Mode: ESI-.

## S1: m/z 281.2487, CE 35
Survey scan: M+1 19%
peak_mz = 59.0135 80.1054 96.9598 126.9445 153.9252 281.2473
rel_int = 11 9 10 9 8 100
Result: Likely formula C18H34O2 ([M-H]-, ion C18H33O2-). RT 895 s.

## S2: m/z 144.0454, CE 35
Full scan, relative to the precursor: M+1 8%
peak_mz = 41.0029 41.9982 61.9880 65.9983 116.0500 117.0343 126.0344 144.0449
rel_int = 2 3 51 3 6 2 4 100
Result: Peaks explained: 116.0500 C8H6N-, 41.9982 CNO-. Composition C9H6NO-; not identified further. RT 895 s.

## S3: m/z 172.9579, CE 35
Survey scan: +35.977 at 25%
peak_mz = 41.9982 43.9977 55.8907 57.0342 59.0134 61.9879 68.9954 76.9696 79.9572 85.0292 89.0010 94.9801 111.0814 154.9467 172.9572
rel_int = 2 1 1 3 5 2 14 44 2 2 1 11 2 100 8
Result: Reads as inorganic or metal-containing ion. (p = 0.80). RT 896 s.

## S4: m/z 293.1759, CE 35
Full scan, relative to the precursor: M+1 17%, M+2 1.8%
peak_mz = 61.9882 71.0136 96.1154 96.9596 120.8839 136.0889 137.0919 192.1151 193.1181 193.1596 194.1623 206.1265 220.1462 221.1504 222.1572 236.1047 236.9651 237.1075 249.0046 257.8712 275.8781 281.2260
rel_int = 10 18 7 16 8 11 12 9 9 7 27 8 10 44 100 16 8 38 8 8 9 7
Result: Ion formula probably C17H25O4-. Much of the strong signal is not assigned to this ion. RT 896 s.

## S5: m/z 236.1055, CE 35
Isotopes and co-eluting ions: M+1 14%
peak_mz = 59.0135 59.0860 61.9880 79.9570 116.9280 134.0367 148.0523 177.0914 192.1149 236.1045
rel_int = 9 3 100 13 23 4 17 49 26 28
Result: Formula candidates: C9H19NO4P- (score 0.15, explains 80%). Losses from the precursor: CO2 to 192.1149. Fragments with one fitting formula: 59.0135 C2H3O2-. RT 896 s.

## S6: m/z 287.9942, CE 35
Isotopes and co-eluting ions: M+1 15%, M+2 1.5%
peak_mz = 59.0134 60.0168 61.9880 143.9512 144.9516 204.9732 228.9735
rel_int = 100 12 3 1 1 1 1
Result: Formula candidates: C8H8N3O5P2- (score 0.39, explains 66%). Fragments with one fitting formula: 59.0134 C2H3O2-. RT 897 s.

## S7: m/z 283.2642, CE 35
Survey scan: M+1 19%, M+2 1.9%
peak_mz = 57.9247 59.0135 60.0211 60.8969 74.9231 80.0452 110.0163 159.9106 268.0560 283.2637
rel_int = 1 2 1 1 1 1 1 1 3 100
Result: Ion formula probably C18H35O2-. RT 897 s.

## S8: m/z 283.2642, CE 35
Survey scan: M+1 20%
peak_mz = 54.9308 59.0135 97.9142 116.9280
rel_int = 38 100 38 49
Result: Likely formula C18H36O2 ([M-H]-, ion C18H35O2-). Much of the strong signal is not assigned to this ion. RT 898 s.

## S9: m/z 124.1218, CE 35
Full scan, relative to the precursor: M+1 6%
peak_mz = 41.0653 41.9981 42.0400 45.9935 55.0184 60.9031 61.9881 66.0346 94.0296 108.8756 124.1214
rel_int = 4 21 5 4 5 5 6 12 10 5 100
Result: Unknown. RT 898 s.

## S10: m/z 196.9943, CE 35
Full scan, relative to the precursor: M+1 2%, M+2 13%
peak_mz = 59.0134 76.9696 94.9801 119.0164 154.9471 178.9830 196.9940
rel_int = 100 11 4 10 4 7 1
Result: Formula candidates: C5H9O4S2- (score 0.73, explains 100%). The first would be C5H10O4S2 as [M-H]-. RT 898 s.

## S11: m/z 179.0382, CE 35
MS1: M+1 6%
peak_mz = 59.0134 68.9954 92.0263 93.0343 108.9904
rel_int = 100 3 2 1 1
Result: Likely formula C6H12O4S ([M-H]-, ion C6H11O4S-). This scan alone may not settle the call. (p = 0.83). RT 899 s.

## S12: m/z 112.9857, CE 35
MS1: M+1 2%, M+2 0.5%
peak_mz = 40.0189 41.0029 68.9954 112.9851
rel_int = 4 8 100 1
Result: [M-H]- of C2HF3O2; a weak lead is Trifluoroacetic acid, O=C(O)C(F)(F)F or something close to it. (p = 0.52). RT 899 s.
Chance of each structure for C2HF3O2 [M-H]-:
- 0.49 Trifluoroacetic acid, O=C(O)C(F)(F)F
- 0.51 other

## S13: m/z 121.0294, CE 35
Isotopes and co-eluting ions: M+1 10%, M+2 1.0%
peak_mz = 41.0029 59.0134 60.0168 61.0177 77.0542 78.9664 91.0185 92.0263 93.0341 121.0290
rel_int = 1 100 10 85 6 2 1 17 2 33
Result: Likely formula C7H6O2 ([M-H]-, ion C7H5O2-). RT 899 s.

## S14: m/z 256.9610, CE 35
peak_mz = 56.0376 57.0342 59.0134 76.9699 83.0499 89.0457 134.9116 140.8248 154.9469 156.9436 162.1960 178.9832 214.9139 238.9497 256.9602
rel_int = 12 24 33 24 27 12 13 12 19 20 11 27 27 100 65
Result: Reads as inorganic or metal-containing ion. (p = 0.80) The spectrum may be mixed. RT 899 s.

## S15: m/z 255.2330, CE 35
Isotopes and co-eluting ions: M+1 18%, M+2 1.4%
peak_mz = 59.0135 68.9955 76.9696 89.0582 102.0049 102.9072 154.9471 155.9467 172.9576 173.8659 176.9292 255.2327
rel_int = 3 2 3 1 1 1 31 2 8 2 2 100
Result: Composition C16H31O2-; not identified further. RT 899 s.

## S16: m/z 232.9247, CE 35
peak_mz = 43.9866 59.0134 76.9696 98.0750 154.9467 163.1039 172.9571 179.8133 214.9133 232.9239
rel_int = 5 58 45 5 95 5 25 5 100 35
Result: Reads as inorganic or metal-containing ion. (p = 0.80). RT 899 s.

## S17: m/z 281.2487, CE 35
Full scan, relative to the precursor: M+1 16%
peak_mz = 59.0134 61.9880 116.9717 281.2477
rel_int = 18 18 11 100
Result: Ion formula probably C18H33O2-. RT 900 s.

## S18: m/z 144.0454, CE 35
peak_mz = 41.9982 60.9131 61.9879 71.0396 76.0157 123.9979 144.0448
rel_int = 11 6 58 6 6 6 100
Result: Ion formula probably C9H6NO-. RT 900 s.

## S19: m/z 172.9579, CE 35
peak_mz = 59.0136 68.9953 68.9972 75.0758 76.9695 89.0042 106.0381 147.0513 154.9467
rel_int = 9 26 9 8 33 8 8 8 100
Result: Reads as inorganic or metal-containing ion. (p = 0.80). RT 900 s.

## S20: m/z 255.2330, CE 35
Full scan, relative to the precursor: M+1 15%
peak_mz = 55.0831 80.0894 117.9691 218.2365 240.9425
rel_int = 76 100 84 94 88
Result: Ion formula probably C16H31O2-. Much of the strong signal is not assigned to this ion. RT 900 s.

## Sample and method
Organism or sample type: Homo sapiens
Acquired on: Thermo Orbitrap Fusion Lumos Tribrid
Study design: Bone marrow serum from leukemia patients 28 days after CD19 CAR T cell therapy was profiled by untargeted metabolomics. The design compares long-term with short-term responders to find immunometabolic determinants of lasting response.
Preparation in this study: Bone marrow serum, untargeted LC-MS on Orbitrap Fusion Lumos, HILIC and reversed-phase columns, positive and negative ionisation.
Sample: method: HILIC negative; treatment: CD19 CAR T cell therapy; material: bone marrow serum; time: day 28 after CAR T infusion; clinical group: leukemia, short-term responder to CD19 CAR T therapy
Data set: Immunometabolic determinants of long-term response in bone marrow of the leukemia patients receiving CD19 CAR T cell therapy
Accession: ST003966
